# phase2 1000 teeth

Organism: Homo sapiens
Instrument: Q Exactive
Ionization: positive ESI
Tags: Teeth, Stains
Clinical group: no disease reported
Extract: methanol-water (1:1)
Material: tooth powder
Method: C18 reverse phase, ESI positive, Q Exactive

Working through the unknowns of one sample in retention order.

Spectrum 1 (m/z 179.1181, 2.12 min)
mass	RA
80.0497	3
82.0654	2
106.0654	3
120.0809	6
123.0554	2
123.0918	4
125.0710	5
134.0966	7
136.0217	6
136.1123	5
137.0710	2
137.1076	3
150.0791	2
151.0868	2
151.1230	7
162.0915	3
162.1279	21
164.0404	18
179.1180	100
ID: Composition C10H15N2O+; not identified further.
Peak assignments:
- 80.0497 C5H6N+ (loss of C5H9NO)
- 82.0654 C5H8N+ (loss of C5H7NO)
- 106.0654 C7H8N+ (loss of C3H7NO)
- 120.0809 C8H10N+ (loss of C2H5NO)
- 123.0554 C6H7N2O+ (loss of C4H8)
- 123.0918 C7H11N2+ (loss of C3H4O)
- 125.0710 C6H9N2O+ (loss of C4H6)
- 134.0966 C9H12N+ (loss of CH3NO)
- 136.1123 C9H14N+ (loss of HNCO)
- 137.0710 C7H9N2O+ (loss of C3H6)
- 137.1076 C8H13N2+ (loss of C2H2O)
- 151.0868 C8H11N2O+ (loss of C2H4)
- 151.1230 C9H15N2+ (loss of CO)
- 162.0915 C10H12NO+ (loss of NH3)
- 179.1180 C10H15N2O+ (precursor)

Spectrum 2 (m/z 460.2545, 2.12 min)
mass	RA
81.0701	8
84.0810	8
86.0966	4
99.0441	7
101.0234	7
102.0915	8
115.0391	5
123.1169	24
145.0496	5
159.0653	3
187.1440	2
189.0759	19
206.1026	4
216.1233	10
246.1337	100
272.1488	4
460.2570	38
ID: Ion C22H38NO9+, likely [M+H]+ of C22H37NO9; structure open.
Peak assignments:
- 81.0701 C6H9+
- 84.0810 C5H10N+
- 86.0966 C5H12N+
- 99.0441 C5H7O2+
- 101.0234 C4H5O3+
- 102.0915 C5H12NO+
- 115.0391 C5H7O3+
- 123.1169 C9H15+
- 145.0496 C6H9O4+
- 189.0759 C8H13O5+
- 216.1233 C10H18NO4+
- 246.1337 C11H20NO5+
- 272.1488 C13H22NO5+ (loss of C9H16O4)
- 460.2570 C22H38NO9+ (precursor)
Possible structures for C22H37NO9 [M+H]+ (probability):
- COC(=O)CCC(=O)OC1CC(C)(C)N(CCOC(=O)CCC(=O)OCCO)C(C)(C)C1 (in silico) 0.20
- not listed 0.80

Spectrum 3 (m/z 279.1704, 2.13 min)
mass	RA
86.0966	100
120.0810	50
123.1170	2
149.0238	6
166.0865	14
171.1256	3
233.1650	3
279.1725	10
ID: Tentatively H-Leu-Phe-OH, CC(C)CC(N)C(=O)NC(Cc1ccccc1)C(=O)O or a related isomer (C15H22N2O3, [M+H]+).
Peak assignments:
- 86.0966 C5H12N+ (loss of C10H11NO3)
- 120.0810 C8H10N+ (loss of C7H13NO3)
- 149.0238 C8H5O3+ (loss of C7H18N2)
- 166.0865 C9H12NO2+ (loss of C6H11NO)
- 279.1725 C15H23N2O3+ (precursor)
Possible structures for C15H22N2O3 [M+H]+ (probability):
- H-Leu-Phe-OH, CC(C)CC(N)C(=O)NC(Cc1ccccc1)C(=O)O 0.53
- H-Ile-Phe, CCC(C)C(N)C(=O)NC(Cc1ccccc1)C(=O)O 0.06
- not listed 0.41

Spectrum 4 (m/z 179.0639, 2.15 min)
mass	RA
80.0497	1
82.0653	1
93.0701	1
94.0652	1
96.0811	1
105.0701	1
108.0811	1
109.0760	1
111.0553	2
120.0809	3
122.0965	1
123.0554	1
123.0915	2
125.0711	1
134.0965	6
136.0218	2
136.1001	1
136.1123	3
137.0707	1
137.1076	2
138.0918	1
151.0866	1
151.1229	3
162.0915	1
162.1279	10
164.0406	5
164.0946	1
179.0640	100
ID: Ion formula probably C9H11N2S+.

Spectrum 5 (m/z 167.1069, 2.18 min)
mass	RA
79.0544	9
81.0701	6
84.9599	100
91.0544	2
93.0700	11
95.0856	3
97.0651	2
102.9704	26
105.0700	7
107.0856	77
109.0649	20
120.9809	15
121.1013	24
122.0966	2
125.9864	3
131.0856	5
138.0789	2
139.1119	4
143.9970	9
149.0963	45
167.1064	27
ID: Composition C10H15O2+; not identified further. Possibly formed in the source.
Peak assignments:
- 79.0544 C6H7+ (loss of C4H8O2)
- 81.0701 C6H9+ (loss of C4H6O2)
- 93.0700 C7H9+ (loss of C3H6O2)
- 105.0700 C8H9+ (loss of C2H6O2)
- 107.0856 C8H11+ (loss of C2H4O2)
- 109.0649 C7H9O+ (loss of C3H6O)
- 121.1013 C9H13+ (loss of CH2O2)
- 131.0856 C10H11+ (loss of 2 H2O)
- 149.0963 C10H13O+ (loss of H2O)
- 167.1064 C10H15O2+ (precursor)

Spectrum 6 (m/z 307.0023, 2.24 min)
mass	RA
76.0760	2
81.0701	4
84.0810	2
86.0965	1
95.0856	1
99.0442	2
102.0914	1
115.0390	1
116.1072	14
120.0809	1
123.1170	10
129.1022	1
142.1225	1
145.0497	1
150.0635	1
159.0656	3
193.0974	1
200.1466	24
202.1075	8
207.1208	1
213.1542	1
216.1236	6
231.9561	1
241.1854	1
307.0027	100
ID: Composition C10H9ClN4NaO2S+; not identified further. Another ion of the same compound would help confirm this.

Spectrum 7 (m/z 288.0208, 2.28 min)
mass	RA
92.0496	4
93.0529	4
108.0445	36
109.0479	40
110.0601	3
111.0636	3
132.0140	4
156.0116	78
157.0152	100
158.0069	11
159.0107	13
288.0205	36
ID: [M+H]+ of C10H10ClN3O3S, probably Cc1onc(NS(=O)(=O)c2ccc(N)cc2)c1Cl.
Peak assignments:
- 92.0496 C6H6N+ (loss of C4H5ClN2O3S)
- 108.0445 C6H6NO+ (loss of C4H5ClN2O2S)
- 156.0116 C6H6NO2S+ (loss of C4H5ClN2O)
- 159.0107 C6H7O3S+ (loss of C4H4ClN3)
- 288.0205 C10H11ClN3O3S+ (precursor)
Possible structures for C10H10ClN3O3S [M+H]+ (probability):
- Cc1onc(NS(=O)(=O)c2ccc(N)cc2)c1Cl 0.73
- not listed 0.27

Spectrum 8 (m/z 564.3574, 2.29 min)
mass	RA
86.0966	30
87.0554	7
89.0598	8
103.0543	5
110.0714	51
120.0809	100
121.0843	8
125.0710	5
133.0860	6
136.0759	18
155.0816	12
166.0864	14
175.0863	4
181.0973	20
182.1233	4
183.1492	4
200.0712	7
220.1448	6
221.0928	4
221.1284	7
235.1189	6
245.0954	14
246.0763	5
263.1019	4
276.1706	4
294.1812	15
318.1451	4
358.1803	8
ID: Ion formula probably C24H54NO13+. Class: Organooxygen compounds. A better scan would help confirm this.
Peak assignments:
- 89.0598 C4H9O2+
- 103.0543 C8H7+
- 133.0860 C6H13O3+
- 166.0864 C9H12NO2+
- 200.0712 C12H10NO2+
- 235.1189 C10H19O6+
- 246.0763 C13H12NO4+

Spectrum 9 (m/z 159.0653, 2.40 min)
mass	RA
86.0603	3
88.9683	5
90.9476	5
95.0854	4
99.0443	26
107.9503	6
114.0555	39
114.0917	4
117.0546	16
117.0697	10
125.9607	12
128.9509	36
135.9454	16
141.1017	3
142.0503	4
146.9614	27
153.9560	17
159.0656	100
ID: Ion formula probably C7H11O4+. A better scan would help confirm this.

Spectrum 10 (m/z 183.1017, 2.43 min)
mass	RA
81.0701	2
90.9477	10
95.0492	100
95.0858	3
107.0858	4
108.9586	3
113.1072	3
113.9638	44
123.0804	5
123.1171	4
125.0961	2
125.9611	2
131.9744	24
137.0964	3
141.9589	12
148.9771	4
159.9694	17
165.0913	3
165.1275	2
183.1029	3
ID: Ion formula probably C10H15O3+. Possibly formed in the source.
Peak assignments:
- 95.0492 C6H7O+ (loss of C4H8O2)
- 123.0804 C8H11O+ (loss of C2H4O2)
- 183.1029 C10H15O3+ (precursor)

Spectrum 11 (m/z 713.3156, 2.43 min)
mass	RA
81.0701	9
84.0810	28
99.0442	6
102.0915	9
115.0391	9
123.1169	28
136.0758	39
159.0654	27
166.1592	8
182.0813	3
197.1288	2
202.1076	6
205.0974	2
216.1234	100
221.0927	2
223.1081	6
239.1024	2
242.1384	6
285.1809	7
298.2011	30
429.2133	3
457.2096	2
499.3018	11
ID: Ion C34H45N6O11+, likely [M+H]+ of C34H44N6O11; structure open.
Peak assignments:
- 81.0701 C6H9+
- 84.0810 C5H10N+
- 99.0442 C5H7O2+
- 102.0915 C5H12NO+
- 115.0391 C5H7O3+
- 123.1169 C9H15+
- 136.0758 C8H10NO+
- 159.0654 C7H11O4+
- 166.1592 C11H20N+
- 202.1076 C9H16NO4+
- 216.1234 C10H18NO4+
- 223.1081 C11H15N2O3+
- 242.1384 C12H20NO4+
- 285.1809 C14H25N2O4+
- 298.2011 C16H28NO4+
Possible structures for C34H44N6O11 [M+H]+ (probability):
- CC(C)CC(NC(=O)C1CCC(=O)N1)C(=O)NC(CO)C(=O)NC(Cc1ccc(O)cc1)C(=O)NCC(=O)NC(Cc1ccc(O)cc1)C(=O)O (in silico) 0.14
- CCC(C)C(NC(=O)C1CCC(=O)N1)C(=O)NC(CO)C(=O)NC(Cc1ccc(O)cc1)C(=O)NCC(=O)NC(Cc1ccc(O)cc1)C(=O)O (in silico) 0.04
- not listed 0.82

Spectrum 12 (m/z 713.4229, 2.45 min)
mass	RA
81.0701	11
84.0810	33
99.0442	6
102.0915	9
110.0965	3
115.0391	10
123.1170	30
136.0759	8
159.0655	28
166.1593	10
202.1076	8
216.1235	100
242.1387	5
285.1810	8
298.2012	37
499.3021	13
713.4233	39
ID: Ion formula probably C36H61N2O12+.
Peak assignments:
- 81.0701 C6H9+
- 84.0810 C5H10N+
- 99.0442 C5H7O2+
- 102.0915 C5H12NO+
- 115.0391 C5H7O3+
- 123.1170 C9H15+
- 136.0759 C8H10NO+
- 159.0655 C7H11O4+
- 166.1593 C11H20N+
- 202.1076 C9H16NO4+
- 216.1235 C10H18NO4+
- 242.1387 C12H20NO4+
- 285.1810 C14H25N2O4+
- 298.2012 C16H28NO4+
- 499.3021 C25H43N2O8+
- 713.4233 C36H61N2O12+ (precursor)

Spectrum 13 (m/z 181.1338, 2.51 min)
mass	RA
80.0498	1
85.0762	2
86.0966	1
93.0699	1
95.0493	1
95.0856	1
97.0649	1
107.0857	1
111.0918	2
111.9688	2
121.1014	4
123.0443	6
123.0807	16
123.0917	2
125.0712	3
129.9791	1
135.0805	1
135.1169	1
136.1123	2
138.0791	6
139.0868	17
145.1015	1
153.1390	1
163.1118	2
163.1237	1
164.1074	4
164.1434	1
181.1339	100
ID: Ion C10H17N2O+, likely [M+H]+ of C10H16N2O; structure open.
Peak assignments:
- 80.0498 C5H6N+ (loss of C5H11NO)
- 85.0762 C4H9N2+ (loss of C6H8O)
- 86.0966 C5H12N+ (loss of C5H5NO)
- 93.0699 C7H9+ (loss of C3H8N2O)
- 95.0493 C6H7O+ (loss of C4H10N2)
- 95.0856 C7H11+ (loss of C3H6N2O)
- 97.0649 C6H9O+ (loss of C4H8N2)
- 107.0857 C8H11+ (loss of C2H6N2O)
- 111.0918 C6H11N2+ (loss of C4H6O)
- 121.1014 C9H13+ (loss of CH4N2O)
- 123.0807 C8H11O+ (loss of C2H6N2)
- 123.0917 C7H11N2+ (loss of C3H6O)
- 125.0712 C6H9N2O+ (loss of C4H8)
- 135.0805 C9H11O+ (loss of CH6N2)
- 136.1123 C9H14N+ (loss of CH3NO)
- 138.0791 C7H10N2O+•
- 139.0868 C7H11N2O+ (loss of C3H6)
- 153.1390 C9H17N2+ (loss of CO)
- 163.1237 C10H15N2+ (loss of H2O)
- 164.1074 C10H14NO+ (loss of NH3)
- 181.1339 C10H17N2O+ (precursor)

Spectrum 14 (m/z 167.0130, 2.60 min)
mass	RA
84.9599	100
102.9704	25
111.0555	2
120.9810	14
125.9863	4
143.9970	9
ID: Likely inorganic or metal-containing ion.

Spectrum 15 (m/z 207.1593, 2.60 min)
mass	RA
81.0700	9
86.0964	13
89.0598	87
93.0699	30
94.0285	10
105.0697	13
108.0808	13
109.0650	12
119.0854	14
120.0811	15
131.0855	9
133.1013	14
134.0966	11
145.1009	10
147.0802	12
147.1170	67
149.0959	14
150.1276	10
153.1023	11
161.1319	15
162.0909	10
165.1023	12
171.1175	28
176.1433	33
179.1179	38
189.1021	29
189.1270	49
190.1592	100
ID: Fragments with one fitting formula: 150.1276 C10H16N+, 134.0966 C9H12N+, 120.0811 C8H10N+, 108.0808 C7H10N+, 89.0598 C4H9O2+, 86.0964 C5H12N+. Possible markers: 89.0598 (polyethylene glycol unit).

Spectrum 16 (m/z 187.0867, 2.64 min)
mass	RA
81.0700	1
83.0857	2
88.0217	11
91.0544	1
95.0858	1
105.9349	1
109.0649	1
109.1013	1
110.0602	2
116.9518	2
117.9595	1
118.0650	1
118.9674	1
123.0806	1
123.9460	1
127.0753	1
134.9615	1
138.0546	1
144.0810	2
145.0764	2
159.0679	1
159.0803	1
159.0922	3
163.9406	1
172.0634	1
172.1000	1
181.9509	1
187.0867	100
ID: Ion formula probably C11H11N2O+.

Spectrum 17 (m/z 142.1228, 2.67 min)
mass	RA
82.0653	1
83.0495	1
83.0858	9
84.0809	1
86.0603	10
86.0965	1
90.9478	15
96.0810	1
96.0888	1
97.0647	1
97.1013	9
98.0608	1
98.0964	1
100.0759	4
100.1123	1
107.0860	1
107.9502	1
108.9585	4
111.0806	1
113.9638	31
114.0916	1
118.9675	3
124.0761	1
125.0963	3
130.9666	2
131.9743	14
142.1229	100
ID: Ion formula probably C8H16NO+.

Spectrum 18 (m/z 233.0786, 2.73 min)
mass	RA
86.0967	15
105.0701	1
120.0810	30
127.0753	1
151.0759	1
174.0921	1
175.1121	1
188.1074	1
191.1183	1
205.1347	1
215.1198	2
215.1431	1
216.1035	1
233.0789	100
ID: Fragments with one fitting formula: 86.0967 C5H12N+. Possible markers: 86.0967 (leucine or isoleucine immonium).

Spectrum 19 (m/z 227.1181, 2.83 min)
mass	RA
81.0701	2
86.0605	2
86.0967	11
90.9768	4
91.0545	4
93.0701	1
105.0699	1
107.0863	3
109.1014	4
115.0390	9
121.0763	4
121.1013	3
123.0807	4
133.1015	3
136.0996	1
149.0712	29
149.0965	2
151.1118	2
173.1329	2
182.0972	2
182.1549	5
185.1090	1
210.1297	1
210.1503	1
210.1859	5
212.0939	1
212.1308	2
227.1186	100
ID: Ion formula probably C14H15N2O+. A better scan would help confirm this.
Peak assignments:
- 81.0701 C6H9+ (loss of C8H6N2O)
- 86.0605 C4H8NO+ (loss of C10H7N)
- 91.0545 C7H7+ (loss of C7H8N2O)
- 93.0701 C7H9+ (loss of C7H6N2O)
- 105.0699 C8H9+ (loss of C6H6N2O)
- 107.0863 C8H11+ (loss of C6H4N2O)
- 121.0763 C7H9N2+ (loss of C7H6O)
- 123.0807 C8H11O+ (loss of C6H4N2)
- 133.1015 C10H13+ (loss of C4H2N2O)
- 149.0712 C8H9N2O+ (loss of C6H6)
- 149.0965 C10H13O+ (loss of C4H2N2)
- 182.0972 C13H12N+ (loss of CH3NO)
- 227.1186 C14H15N2O+ (precursor)
